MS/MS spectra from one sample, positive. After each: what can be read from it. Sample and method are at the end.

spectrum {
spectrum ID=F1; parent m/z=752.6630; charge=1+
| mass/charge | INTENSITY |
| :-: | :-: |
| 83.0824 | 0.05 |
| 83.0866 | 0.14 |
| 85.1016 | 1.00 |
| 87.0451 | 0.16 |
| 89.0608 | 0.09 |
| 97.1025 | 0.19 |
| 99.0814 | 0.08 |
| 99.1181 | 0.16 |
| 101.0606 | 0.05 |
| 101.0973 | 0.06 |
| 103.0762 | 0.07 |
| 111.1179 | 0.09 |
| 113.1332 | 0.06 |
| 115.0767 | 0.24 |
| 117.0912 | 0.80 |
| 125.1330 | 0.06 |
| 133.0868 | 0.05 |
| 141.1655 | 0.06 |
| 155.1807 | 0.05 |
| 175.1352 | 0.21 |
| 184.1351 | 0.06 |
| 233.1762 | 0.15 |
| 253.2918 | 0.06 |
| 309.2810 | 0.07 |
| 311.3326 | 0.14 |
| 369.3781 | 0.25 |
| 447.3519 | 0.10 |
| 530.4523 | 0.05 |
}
By mass alone: 125.1330 C9H17+, 117.0912 C6H13O2+, 113.1332 C8H17+, 85.1016 C6H13+. Formula: undetermined. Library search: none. Retention 7.4 min.

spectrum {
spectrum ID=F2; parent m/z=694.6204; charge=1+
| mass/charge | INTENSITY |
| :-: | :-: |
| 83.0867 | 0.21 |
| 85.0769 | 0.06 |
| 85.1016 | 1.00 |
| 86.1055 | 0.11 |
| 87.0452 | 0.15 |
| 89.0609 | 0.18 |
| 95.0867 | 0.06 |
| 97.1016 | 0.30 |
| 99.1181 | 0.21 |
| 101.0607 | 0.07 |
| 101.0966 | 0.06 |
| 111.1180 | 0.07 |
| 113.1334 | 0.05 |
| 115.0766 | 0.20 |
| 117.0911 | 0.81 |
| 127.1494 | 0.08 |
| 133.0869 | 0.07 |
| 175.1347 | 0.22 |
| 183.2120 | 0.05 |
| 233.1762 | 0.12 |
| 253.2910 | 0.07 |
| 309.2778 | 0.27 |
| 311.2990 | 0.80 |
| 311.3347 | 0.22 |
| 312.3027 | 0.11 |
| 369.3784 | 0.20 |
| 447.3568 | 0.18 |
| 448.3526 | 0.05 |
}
By mass alone: 117.0911 C6H13O2+, 101.0966 C6H13O+, 97.1016 C7H13+, 85.1016 C6H13+. Formula: undetermined. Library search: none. Retention 6.9 min.

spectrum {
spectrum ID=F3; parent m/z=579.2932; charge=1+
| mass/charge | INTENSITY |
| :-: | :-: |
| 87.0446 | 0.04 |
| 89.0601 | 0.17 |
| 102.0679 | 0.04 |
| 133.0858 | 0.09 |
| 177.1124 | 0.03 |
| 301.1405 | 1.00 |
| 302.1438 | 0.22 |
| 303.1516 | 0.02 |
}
Composition C32H44NaO8+; not identified further. Retention 5.4 min.

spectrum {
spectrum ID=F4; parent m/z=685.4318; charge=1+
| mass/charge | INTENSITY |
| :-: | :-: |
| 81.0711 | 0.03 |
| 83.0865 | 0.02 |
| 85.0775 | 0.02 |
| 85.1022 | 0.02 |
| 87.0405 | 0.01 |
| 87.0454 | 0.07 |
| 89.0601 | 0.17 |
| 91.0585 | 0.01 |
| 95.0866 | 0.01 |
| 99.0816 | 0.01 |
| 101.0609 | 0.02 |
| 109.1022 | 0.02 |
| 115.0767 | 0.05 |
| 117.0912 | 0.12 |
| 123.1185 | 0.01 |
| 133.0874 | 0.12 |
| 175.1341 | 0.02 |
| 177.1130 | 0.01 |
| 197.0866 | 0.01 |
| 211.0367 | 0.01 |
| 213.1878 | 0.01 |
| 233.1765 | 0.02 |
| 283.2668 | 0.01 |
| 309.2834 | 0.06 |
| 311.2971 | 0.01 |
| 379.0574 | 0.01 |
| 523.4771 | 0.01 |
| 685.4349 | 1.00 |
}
By mass alone: 117.0912 C6H13O2+, 89.0601 C4H9O2+. Formula: undetermined. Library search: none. Retention 6.1 min.

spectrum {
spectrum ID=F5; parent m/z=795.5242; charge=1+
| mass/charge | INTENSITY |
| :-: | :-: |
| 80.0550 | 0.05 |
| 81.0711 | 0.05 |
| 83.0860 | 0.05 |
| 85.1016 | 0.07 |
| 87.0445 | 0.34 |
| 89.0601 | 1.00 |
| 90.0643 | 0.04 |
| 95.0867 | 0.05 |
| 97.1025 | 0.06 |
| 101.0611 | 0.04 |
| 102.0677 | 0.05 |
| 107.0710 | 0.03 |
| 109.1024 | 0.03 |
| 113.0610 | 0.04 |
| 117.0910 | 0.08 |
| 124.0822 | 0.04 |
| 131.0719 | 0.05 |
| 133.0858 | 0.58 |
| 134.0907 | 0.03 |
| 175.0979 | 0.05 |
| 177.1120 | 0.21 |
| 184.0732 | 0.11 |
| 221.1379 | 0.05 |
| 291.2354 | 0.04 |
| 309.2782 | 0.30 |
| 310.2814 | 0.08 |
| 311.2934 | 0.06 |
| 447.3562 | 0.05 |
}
By mass alone: 133.0858 C6H13O3+, 117.0910 C6H13O2+, 89.0601 C4H9O2+, 87.0445 C4H7O2+, 85.1016 C6H13+, 83.0860 C6H11+. Formula: undetermined. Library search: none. Retention 5.5 min.

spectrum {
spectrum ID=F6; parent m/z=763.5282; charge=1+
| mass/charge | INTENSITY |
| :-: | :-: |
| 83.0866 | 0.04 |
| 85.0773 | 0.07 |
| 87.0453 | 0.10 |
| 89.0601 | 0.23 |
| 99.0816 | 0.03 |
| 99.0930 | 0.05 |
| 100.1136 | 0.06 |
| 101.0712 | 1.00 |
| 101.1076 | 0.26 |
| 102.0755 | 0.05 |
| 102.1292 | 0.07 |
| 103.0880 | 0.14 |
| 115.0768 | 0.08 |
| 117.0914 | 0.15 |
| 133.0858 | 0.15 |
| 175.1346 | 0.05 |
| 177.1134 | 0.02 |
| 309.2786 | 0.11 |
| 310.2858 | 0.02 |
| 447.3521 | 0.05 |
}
By mass alone: 133.0858 C6H13O3+, 117.0914 C6H13O2+, 101.1076 C5H13N2+, 101.0712 C4H9N2O+, 89.0601 C4H9O2+. Formula: undetermined. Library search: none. Retention 6.2 min.

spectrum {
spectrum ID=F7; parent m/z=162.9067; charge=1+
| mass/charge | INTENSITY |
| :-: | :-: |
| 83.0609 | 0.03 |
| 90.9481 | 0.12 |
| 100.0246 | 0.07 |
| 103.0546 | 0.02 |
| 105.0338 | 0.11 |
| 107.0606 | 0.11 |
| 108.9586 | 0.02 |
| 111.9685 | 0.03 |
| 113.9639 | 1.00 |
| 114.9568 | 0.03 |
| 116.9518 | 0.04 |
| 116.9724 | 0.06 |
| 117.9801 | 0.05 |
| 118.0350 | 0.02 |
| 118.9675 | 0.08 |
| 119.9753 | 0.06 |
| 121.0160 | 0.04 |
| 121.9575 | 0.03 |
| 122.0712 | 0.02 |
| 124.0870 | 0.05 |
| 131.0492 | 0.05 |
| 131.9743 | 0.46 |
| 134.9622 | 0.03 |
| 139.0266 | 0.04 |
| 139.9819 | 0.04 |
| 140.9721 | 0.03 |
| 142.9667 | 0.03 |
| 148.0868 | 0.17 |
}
Formula: undetermined. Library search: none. Retention 7.8 min.

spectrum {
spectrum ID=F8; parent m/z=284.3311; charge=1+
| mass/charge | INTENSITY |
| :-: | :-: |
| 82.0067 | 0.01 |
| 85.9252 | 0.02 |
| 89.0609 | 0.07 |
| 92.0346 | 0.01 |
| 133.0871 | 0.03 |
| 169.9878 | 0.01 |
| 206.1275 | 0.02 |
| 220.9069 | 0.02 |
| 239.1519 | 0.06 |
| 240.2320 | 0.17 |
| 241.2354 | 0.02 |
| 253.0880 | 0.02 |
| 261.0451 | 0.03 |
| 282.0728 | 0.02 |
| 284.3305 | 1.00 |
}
Tentative composition C19H42N+. This scan alone may not settle the call. Retention 3.7 min.

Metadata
MS platform: Q Exactive
Run type: blank
Data set: MS Group 4 Person 4.1 through 4.4
MassIVE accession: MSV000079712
